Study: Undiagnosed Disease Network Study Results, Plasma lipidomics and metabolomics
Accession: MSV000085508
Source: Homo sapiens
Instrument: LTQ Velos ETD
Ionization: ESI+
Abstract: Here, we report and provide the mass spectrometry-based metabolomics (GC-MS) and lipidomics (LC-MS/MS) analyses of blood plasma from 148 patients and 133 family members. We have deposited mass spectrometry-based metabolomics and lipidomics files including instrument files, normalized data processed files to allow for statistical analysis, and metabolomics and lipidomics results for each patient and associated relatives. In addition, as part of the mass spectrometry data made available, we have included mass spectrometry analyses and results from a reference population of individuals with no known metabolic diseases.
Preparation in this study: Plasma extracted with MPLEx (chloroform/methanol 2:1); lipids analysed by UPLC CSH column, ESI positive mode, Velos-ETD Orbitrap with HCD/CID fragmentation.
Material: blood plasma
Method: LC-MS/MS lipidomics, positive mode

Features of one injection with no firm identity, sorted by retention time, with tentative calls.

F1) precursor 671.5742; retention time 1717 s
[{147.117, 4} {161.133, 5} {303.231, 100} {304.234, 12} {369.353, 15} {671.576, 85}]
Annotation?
A weak lead: CE 18:2, C45H76O2, [M+Na]+. Estimated probability 0.57.
Peak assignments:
  m/z 147.117 C11H15+
  m/z 161.133 C12H17+
  m/z 303.231 C18H32NaO2+
  m/z 369.353 C27H45+
  m/z 671.576 C45H76NaO2+ precursor

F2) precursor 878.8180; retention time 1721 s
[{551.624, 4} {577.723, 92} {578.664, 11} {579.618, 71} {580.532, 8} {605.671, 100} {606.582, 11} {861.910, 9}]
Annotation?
The ion is C55H108NO6+. A better scan would help confirm this.

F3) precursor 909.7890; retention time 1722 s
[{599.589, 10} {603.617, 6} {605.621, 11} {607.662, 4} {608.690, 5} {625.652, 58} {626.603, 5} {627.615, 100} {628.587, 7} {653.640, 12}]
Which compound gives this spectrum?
The ion is C57H106NaO6+. A better scan would help confirm this.

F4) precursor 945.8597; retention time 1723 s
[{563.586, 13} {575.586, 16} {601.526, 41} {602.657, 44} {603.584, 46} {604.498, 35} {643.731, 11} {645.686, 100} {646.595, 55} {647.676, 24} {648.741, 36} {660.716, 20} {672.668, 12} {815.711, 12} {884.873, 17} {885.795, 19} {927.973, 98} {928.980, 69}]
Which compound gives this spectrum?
Ion formula probably C59H113N2O6+. This ion alone may not settle the call.

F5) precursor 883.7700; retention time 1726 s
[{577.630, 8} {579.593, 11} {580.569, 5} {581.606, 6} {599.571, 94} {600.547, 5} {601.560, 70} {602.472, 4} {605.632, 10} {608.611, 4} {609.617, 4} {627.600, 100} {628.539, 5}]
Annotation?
The ion is C55H104NaO6+. A better scan would help confirm this.

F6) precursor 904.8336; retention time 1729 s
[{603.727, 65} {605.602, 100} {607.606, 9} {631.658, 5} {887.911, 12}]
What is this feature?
The ion is C57H110NO6+. A better scan would help confirm this.

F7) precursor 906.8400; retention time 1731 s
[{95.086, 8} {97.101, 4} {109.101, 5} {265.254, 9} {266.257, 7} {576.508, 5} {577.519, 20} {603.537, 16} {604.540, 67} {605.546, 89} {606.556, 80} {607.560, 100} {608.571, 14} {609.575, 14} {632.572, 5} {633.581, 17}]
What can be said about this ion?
Ion formula probably C57H110NO6+. What was isolated is the M+2 isotope of that ion.

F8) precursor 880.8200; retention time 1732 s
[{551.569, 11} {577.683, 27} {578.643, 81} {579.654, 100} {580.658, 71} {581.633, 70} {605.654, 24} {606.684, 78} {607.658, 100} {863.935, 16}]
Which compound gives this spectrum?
Ion formula probably C55H108NO6+. What was isolated is the M+2 isotope of that ion.

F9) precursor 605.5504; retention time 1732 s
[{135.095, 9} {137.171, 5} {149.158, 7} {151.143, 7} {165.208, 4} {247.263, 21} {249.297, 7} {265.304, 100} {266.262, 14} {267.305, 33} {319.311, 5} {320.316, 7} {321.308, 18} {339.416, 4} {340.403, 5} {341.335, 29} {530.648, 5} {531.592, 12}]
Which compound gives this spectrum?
The ion is C39H73O4+. A better scan would help confirm this.

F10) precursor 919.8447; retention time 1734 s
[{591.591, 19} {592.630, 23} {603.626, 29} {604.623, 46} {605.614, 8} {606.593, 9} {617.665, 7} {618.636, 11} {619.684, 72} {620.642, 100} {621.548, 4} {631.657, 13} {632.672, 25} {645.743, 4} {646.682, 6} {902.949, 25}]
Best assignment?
Ion formula probably C57H111N2O6+. This ion alone may not settle the call.

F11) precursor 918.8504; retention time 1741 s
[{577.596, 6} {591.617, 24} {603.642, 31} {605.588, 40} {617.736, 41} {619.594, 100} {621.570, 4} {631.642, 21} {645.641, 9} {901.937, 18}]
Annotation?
Ion formula probably C58H112NO6+. Estimated probability 0.84.
Peak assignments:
  m/z 577.596 C39H77O2+
  m/z 605.588 C40H77O3+
  m/z 631.642 C43H83O2+

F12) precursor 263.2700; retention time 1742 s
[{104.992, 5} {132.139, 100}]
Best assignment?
Ion formula probably C14H35N2O2+. Estimated probability 0.74.
Peak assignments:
  m/z 132.139 C7H18NO+ loss of C7H17NO

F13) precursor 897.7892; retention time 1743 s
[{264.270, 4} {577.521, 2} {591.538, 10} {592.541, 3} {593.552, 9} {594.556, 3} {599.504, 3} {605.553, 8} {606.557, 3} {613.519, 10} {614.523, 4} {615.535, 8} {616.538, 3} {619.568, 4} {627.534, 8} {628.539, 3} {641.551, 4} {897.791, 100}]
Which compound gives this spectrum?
Ion C56H106NaO6+, likely [M+Na]+ of C56H106O6; structure open. Class: Glycerolipids. Estimated probability 0.82.
Peak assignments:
  m/z 577.521 C37H69O4+
  m/z 591.538 C38H71O4+
  m/z 599.504 C37H68NaO4+
  m/z 613.519 C38H70NaO4+
  m/z 619.568 C40H75O4+
  m/z 627.534 C39H72NaO4+
  m/z 641.551 C40H74NaO4+
  m/z 897.791 C56H106NaO6+ precursor

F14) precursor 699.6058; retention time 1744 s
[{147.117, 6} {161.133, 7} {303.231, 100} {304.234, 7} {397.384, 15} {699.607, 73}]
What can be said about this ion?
Likely SE 29:1/18:2, CCCCCC=CCC=CCCCCCCCC(=O)OC1CCC2(C)C(=CCC3C2CCC2(C)C(C(C)CCC(CC)C(C)C)CCC32)C1 or a close isomer (C47H80O2, [M+Na]+). Class: Steroids and steroid derivatives. Estimated probability 0.78.
Structure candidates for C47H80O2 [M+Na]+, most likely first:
  78% SE 29:1/18:2, CCCCCC=CCC=CCCCCCCCC(=O)OC1CCC2(C)C(=CCC3C2CCC2(C)C(C(C)CCC(CC)C(C)C)CCC32)C1
  22% other
Peak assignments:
  m/z 147.117 C11H15+
  m/z 161.133 C12H17+
  m/z 303.231 C18H32NaO2+
  m/z 397.384 C29H49+
  m/z 699.607 C47H80NaO2+ precursor

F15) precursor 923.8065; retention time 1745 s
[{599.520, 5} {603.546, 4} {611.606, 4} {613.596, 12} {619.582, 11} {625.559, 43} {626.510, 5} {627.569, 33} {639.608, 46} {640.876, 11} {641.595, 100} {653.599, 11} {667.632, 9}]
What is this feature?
Ion formula probably C58H108NaO6+. This ion alone may not settle the call. Estimated probability 0.82.
Peak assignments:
  m/z 603.546 C41H72NaO+
  m/z 613.596 C42H77O2+
  m/z 619.582 C42H76NaO+
  m/z 625.559 C42H73O3+

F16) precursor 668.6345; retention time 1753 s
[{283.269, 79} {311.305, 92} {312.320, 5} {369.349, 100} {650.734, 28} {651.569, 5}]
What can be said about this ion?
Ion formula probably C45H82NO2+. Much of the strong signal is not assigned to this ion.

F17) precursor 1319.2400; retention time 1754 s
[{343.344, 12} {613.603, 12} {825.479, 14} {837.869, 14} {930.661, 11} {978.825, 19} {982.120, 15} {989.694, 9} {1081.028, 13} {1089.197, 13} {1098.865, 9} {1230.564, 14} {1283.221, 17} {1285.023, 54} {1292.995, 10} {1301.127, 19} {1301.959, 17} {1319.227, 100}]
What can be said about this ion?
Ion formula probably C90H160NO4+. This ion alone may not settle the call.

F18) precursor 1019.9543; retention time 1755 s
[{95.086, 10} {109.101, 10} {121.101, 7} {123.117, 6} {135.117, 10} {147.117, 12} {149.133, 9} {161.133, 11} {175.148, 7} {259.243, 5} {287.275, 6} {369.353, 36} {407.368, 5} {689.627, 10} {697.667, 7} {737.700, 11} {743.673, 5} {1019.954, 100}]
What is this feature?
Ion C72H123O2+, likely [M+H]+ of C72H122O2; structure open. A better scan would help confirm this. Estimated probability 0.71.
Structure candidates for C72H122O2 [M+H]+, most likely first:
  25% CC(C)CCCC(C)C1CCC2C3CC=C4CC(CCCCCCCCC=CCCCCCCCC(=O)OC5CCC6(C)C(=CCC7C6CCC6(C)C(C(C)CCCC(C)C)CCC76)C5)CCC4(C)C3CCC12C
  75% other
Peak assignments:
  m/z 95.086 C7H11+
  m/z 109.101 C8H13+
  m/z 121.101 C9H13+
  m/z 123.117 C9H15+
  m/z 135.117 C10H15+
  m/z 147.117 C11H15+
  m/z 149.133 C11H17+
  m/z 161.133 C12H17+
  m/z 175.148 C13H19+
  m/z 259.243 C19H31+
  m/z 287.275 C21H35+
  m/z 369.353 C27H45+
  m/z 407.368 C30H47+
  m/z 689.627 C48H81O2+
  m/z 697.667 C51H85+
  m/z 737.700 C54H89+
  m/z 743.673 C52H87O2+
  m/z 1019.954 C72H123O2+ precursor

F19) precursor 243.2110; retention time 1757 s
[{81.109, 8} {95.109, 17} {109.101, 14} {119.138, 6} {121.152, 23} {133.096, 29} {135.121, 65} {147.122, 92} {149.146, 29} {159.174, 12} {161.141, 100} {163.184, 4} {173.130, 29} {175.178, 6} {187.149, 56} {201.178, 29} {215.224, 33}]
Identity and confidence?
The ion is C18H27+. A better scan would help confirm this. Much of the strong signal is not assigned to this ion.

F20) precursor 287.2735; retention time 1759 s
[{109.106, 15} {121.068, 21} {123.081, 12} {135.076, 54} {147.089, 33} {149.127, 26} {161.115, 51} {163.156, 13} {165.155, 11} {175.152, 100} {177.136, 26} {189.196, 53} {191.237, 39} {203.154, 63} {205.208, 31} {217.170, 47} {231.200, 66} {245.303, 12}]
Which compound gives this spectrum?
The ion is C21H35+. A better scan would help confirm this. Much of the strong signal is not assigned to this ion.

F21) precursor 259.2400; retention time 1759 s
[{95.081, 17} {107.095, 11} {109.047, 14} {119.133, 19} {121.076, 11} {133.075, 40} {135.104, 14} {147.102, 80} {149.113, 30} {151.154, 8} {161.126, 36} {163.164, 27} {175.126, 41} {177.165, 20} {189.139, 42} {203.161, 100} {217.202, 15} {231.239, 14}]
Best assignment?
Unassigned.

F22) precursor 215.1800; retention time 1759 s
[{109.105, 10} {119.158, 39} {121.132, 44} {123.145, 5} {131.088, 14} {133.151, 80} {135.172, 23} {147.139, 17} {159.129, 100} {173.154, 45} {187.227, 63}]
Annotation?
No confident match or formula.

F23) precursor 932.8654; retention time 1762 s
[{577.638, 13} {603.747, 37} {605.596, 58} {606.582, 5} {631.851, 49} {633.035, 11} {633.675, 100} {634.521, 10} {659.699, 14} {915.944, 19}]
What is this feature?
Ion formula probably C59H114NO6+.

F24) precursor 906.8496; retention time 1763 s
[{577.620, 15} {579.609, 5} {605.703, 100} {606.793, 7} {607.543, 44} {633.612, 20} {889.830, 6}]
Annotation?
Ion formula probably C57H112NO6+. A better scan would help confirm this.

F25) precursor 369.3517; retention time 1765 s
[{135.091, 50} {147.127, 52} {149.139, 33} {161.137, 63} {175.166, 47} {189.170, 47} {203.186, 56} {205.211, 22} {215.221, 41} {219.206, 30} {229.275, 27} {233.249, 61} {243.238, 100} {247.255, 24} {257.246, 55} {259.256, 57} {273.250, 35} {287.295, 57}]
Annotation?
Ion formula probably C27H45+. A better scan would help confirm this. Much of the strong signal is not assigned to this ion.
